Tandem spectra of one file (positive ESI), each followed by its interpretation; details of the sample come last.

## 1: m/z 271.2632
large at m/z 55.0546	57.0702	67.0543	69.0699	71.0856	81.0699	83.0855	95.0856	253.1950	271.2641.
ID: By mass alone: 83.0855 C6H11+, 71.0856 C5H11+, 69.0699 C5H9+, 67.0543 C5H7+, 57.0702 C4H9+, 55.0546 C4H7+. Retention 0.1 min.

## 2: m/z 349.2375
large at m/z 95.0854 [C7H11+]	295.2053 [C21H27O+]	313.2170 [C21H29O2+]	331.2261 [C21H31O3+]	349.2376 [precursor].
medium at m/z 81.0699 [C6H9+]	105.0698 [C8H9+]	143.0856 [C11H11+]	145.1014 [C11H13+]	157.1012 [C12H13+].
ID: [M+H]+ of C21H32O4; a weak lead is Alfadolone, CC12CC(=O)C3C(CCC4CC(O)CCC43C)C1CCC2C(=O)CO or something close to it. Estimated probability 0.65. Retention 0.1 min.
Structure candidates for C21H32O4 [M+H]+, most likely first: Alfadolone, CC12CC(=O)C3C(CCC4CC(O)CCC43C)C1CCC2C(=O)CO: 0.45; CC(=O)C1(O)CCC2C3CCC4CC(O)CCC4(C)C3C(=O)CC21C: 0.20; CC(=O)C1CCC2C3CCC4CC(O)C(O)CC4(C)C3C(=O)CC12C: 0.07; none of these: 0.28

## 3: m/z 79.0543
large at m/z 53.0390 [C4H5+]	79.0543 [precursor].
medium at m/z 51.0233 [C4H3+]	63.9979	77.0386.
small at m/z 50.0155	55.0182	61.0108.
ID: Ion formula C6H7+; adduct and structure open. May be an in-source fragment. Estimated probability 1.00. Retention 0.1 min.

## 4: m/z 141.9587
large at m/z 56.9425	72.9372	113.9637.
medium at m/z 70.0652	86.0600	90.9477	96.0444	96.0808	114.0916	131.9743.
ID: Likely inorganic or metal-containing ion. Estimated probability 0.80. Retention 0.1 min.

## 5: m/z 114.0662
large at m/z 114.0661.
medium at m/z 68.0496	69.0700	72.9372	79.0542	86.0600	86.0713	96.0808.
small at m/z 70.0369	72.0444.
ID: Ion formula C4H8N3O+; adduct and structure open. Retention 0.1 min.

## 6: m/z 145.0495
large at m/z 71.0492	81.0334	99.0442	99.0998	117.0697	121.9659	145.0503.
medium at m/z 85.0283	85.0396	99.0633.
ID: Losses from the precursor: CH2O2 to 99.0442, C2H4O2 to 85.0283, CH2O2 + H2O to 81.0334, C2H2O3 to 71.0492. By mass alone: 99.0442 C5H7O2+, 85.0396 C3H5N2O+, 85.0283 C4H5O2+, 81.0334 C5H5O+, 71.0492 C4H7O+. Retention 0.1 min.

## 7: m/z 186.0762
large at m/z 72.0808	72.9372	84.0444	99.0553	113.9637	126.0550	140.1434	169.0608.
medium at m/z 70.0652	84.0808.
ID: Ion formula C8H12NO4+; adduct and structure open. Retention 0.2 min.

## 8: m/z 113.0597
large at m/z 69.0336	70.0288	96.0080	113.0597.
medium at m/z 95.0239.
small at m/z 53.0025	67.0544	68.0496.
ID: Ion formula C6H9O2+; adduct and structure open. Retention 0.2 min.

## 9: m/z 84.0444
large at m/z 56.0498 [C3H6N+]	84.0444 [precursor].
medium at m/z 57.0702.
small at m/z 55.0546	67.0543.
ID: Likely formula C4H5NO ([M+H]+, ion C4H6NO+). Estimated probability 0.80. Retention 0.2 min.

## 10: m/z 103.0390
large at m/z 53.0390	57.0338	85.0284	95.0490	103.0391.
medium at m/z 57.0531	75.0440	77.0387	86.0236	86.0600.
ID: Losses from the precursor: H2O to 85.0284, CO to 75.0440, CH2O2 to 57.0338. By mass alone: 85.0284 C4H5O2+, 75.0440 C3H7O2+, 57.0338 C3H5O+, 53.0390 C4H5+. Retention 0.2 min.

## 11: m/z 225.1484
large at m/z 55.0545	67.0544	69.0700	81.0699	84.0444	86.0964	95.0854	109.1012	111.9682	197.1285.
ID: By mass alone: 109.1012 C8H13+, 95.0854 C7H11+, 86.0964 C5H12N+, 81.0699 C6H9+, 69.0700 C5H9+, 67.0544 C5H7+, 55.0545 C4H7+. Often a marker: 86.0964 (leucine or isoleucine immonium); isomers are possible. Retention 0.2 min.

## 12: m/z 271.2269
large at m/z 55.0546 [C4H7+]	57.0702 [C4H9+]	67.0544 [C5H7+]	69.0700 [C5H9+]	71.0857 [C5H11+]	81.0699 [C6H9+]	95.0856 [C7H11+]	105.0700 [C8H9+]	109.0648 [C7H9O+]	253.1951.
ID: Ion formula probably C16H31O3+. Estimated probability 0.66. Retention 0.2 min.

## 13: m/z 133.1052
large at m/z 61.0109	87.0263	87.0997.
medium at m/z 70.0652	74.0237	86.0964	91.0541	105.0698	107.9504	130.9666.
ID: Ion formula C6H14NO2+; adduct and structure open. The selected precursor is its M+1 isotope peak. Retention 0.2 min.

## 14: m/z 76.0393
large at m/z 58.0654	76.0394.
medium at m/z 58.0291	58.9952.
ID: Likely formula C2H5NO2 ([M+H]+, ion C2H6NO2+). Retention 0.2 min.

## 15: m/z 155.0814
large at m/z 67.0544 [C5H7+]	70.0652 [C4H8N+]	72.9372	155.0814 [precursor].
medium at m/z 81.0700 [C6H9+]	82.0652 [C5H8N+]	84.0808 [C5H10N+]	109.1013	113.9637	127.0867 [C6H11N2O+].
ID: Ion formula probably C7H11N2O2+. Estimated probability 0.79. Retention 0.2 min.

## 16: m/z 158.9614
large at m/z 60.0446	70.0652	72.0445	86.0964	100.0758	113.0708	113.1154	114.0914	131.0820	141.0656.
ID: Likely iron adduct ion: FeC3H5NO3+. A better scan would help confirm this. Estimated probability 0.95. Retention 0.2 min.

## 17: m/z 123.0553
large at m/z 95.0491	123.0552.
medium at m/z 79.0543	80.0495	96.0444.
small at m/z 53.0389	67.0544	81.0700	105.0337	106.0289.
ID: Ion formula C6H7N2O+; adduct and structure open. Retention 0.2 min.

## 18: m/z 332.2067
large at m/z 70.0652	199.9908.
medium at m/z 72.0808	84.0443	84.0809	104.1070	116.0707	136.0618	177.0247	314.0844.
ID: Ion formula probably C16H30NO6+. This spectrum alone may not be enough to confirm it. Estimated probability 0.77. Retention 0.2 min.

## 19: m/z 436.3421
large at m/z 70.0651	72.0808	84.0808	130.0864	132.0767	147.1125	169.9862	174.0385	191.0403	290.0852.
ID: Ion formula C26H46NO4+; adduct and structure open. A better scan would help confirm this. Retention 0.2 min.

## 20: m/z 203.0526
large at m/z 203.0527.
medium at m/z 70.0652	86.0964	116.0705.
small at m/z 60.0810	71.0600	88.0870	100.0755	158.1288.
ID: By mass alone: 71.0600 C3H7N2+. Retention 0.3 min.

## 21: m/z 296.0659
large at m/z 104.1070 [C5H14NO+ choline]	236.9926 [C5H11KO6P+ (piece *CCOP(=O)([O-])OCC(O)CO)]	296.0660 [precursor].
medium at m/z 86.0964 [C5H12N+].
ID: [M+K]+ of C8H20NO6P, probably Glycero-3-phosphocholine, C[N+](C)(C)CCOP(=O)([O-])OCC(O)CO. Likely class: Glycerophospholipids. Estimated probability 0.87. Retention 0.3 min.
Structure candidates for C8H20NO6P [M+K]+, most likely first: Glycero-3-phosphocholine, C[N+](C)(C)CCOP(=O)([O-])OCC(O)CO: 0.87; none of these: 0.13

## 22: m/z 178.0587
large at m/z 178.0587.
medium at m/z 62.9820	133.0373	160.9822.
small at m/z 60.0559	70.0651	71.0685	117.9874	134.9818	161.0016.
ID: Ion formula C6H9N3NaO2+; adduct and structure open. Retention 0.3 min.

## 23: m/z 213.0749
large at m/z 110.0713 [C5H8N3+]	196.0485 [C6H11KN3O2+]	213.0754 [precursor].
medium at m/z 70.0653 [C4H8N+]	122.0713 [C6H8N3+]	142.0475	156.0766 [C6H10N3O2+]	167.0931	195.0630	195.0879.
ID: [M+K]+ of C6H14N4O2; a weak lead is Arginine, NC(N)=NCCCC(N)C(=O)O or something close to it. A better scan would help confirm this. Estimated probability 0.54. Retention 0.3 min.
Structure candidates for C6H14N4O2 [M+K]+, most likely first: Arginine, NC(N)=NCCCC(N)C(=O)O: 0.30; none of these: 0.70

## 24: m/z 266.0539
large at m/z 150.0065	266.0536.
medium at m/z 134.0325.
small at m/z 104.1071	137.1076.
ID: Tentative formulas, best first: C8H13ClN3O5+, score 0.08. Retention 0.3 min.

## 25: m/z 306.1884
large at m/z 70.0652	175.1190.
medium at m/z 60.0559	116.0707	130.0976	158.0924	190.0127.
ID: By mass alone: 158.0924 C6H12N3O2+, 130.0976 C5H12N3O+, 70.0652 C4H8N+. Often a marker: 70.0652 (proline immonium); isomers are possible. Retention 0.3 min.

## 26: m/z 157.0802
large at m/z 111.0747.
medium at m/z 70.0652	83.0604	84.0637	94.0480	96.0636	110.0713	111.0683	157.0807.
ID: Ion formula C6H10N3O2+; adduct and structure open. The selected precursor is its M+1 isotope peak. Retention 0.3 min.

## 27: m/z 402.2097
large at m/z 70.0652 [C4H8N+]	175.1190 [C6H15N4O2+].
medium at m/z 60.0559	116.0706 [C5H10NO2+]	130.0975 [C5H12N3O+]	158.0924 [C6H12N3O2+].
ID: Likely formula C15H27N7O6 ([M+H]+, ion C15H28N7O6+). Estimated probability 0.82. Retention 0.3 min.

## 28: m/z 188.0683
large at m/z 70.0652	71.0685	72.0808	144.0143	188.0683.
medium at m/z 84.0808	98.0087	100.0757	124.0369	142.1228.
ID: Ion formula probably C9H11NNaO2+. Another ion of the same compound would help confirm this. Retention 0.3 min.

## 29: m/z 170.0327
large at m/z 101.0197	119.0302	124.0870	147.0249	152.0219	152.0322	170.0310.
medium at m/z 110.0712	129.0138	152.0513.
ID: Ion formula probably C4H9KN3O2+. Another ion of the same compound would help confirm this. Retention 0.3 min.

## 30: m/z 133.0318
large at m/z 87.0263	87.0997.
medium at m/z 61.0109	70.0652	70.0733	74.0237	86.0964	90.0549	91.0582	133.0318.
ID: Losses from the precursor: CH2O2 to 87.0263. Retention 0.3 min.

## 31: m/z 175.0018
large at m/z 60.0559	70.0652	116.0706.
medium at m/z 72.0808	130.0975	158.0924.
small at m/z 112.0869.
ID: No confident match or formula. Retention 0.3 min.

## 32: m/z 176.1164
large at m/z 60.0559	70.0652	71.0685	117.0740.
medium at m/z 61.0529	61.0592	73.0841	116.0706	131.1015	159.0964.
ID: By mass alone: 116.0706 C5H10NO2+, 70.0652 C4H8N+. Often a marker: 70.0652 (proline immonium); isomers are possible. Retention 0.3 min.

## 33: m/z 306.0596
large at m/z 70.0652 [C4H8N+]	175.1190	190.0126	306.0583 [precursor].
medium at m/z 60.0559	72.0809 [C4H10N+]	74.0601 [C3H8NO+]	116.0706 [C5H10NO2+]	130.0976	174.0387.
ID: Ion formula probably C10H13KN5O4+. Estimated probability 0.71. Retention 0.4 min.
Structure candidates for C10H13N5O4 [M+K]+, most likely first: 2'-Deoxyguanosine, N=c1nc(O)c2ncn(C3CC(O)C(CO)O3)c2[nH]1: 0.18; Nc1nc(=O)c2ncn(C3OC(CO)CC3O)c2[nH]1: 0.04; none of these: 0.78

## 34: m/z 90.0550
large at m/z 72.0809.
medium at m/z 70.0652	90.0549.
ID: Ion formula C3H8NO2+; adduct and structure open. Much of the strong signal is not assigned to this ion. Retention 0.4 min.

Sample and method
Organism: Mus musculus
Instrument: Q Exactive
Treatment: uninfected control
Material: small intestine contents
Method: C8 reverse phase, positive mode, Q Exactive ddMS2
Time: 89 days post infection
Title: Mice GIMap Small-Intestine Positive
